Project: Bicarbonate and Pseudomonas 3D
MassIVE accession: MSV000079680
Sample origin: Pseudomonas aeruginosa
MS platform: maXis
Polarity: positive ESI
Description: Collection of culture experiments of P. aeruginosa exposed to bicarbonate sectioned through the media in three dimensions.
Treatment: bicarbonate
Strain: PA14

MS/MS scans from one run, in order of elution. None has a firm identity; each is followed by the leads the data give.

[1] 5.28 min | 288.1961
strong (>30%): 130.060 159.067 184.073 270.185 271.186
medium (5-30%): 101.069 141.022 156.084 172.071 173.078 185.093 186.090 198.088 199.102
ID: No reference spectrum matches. No confident formula. Losses from the precursor: H2O to 270.185.

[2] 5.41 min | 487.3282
strong (>30%): 244.168 [C16H22NO+]
medium (5-30%): 114.155 123.120 159.069 [C10H9NO+•] 195.090 223.090 230.059 242.150 245.176 [C16H23NO+•] 267.031 279.264 310.840 326.901 411.229
ID: Ion formula probably C32H43N2O2+. This scan alone may not settle the call.

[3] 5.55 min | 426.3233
strong (>30%): 355.265 [C24H35O2+ loss of H9NO3] 356.266
medium (5-30%): 119.088 159.116 [C12H15+] 162.134 182.068 199.148 [C15H19+] 199.917 213.164 [C16H21+] 215.182 247.169 261.188 299.193 374.284 [C24H38O3+•]
ID: Tentatively cholic acid, CC(CCC(=O)O)C1CCC2C3C(O)CC4CC(O)CCC4(C)C3CC(O)C12C or a related isomer (C24H40O5, [M+NH4]+). Likely class: Steroids and steroid derivatives.
Possible structures for C24H40O5 [M+NH4]+ (probability): cholic acid, CC(CCC(=O)O)C1CCC2C3C(O)CC4CC(O)CCC4(C)C3CC(O)C12C 25% | Cygnocholic acid, CC(CCC(=O)O)C1CC(O)C2C3C(O)CC4CC(O)CCC4(C)C3CCC12C 9% | 1beta,3alpha,7alpha-Trihydroxy-5beta-cholan-24-oic Acid, CC(CCC(=O)O)C1CCC2C3C(O)CC4CC(O)CC(O)C4(C)C3CCC12C 9% | avicholic acid, CC(CCC(=O)O)C1C(O)CC2C3C(O)CC4CC(O)CCC4(C)C3CCC21C 5% | CC(CCC(=O)O)C1CC(O)C2C3CCC4CC(O)CCC4(C)C3C(O)CC12C 3% | other 49%

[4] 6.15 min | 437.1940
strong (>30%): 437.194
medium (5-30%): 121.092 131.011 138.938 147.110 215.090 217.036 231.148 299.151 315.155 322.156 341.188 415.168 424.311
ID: Ion formula probably C24H30NaO6+. This scan alone may not settle the call.

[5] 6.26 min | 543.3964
strong (>30%): 272.201 [C18H26NO+] 273.203
medium (5-30%): 146.997 164.925 172.079 202.882 236.914 248.997 255.167 270.185 [C18H24NO+] 271.189 274.211 319.219 342.111
ID: Ion formula probably C36H51N2O2+. This scan alone may not settle the call.

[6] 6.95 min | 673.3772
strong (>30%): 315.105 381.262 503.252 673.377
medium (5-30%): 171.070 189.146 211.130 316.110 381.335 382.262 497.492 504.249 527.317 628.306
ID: Likely formula C32H58O13 ([M+Na]+, ion C32H58NaO13+).

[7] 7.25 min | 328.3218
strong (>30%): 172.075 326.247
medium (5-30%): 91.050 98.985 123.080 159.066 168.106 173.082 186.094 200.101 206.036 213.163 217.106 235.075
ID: Ion formula probably C20H42NO2+.

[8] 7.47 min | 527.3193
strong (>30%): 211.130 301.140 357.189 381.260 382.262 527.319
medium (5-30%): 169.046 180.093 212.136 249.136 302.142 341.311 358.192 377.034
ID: Tentatively the lipid LPS 18:0 (C24H48NO9P, [M+H]+). The selected precursor is its M+1 isotope peak.
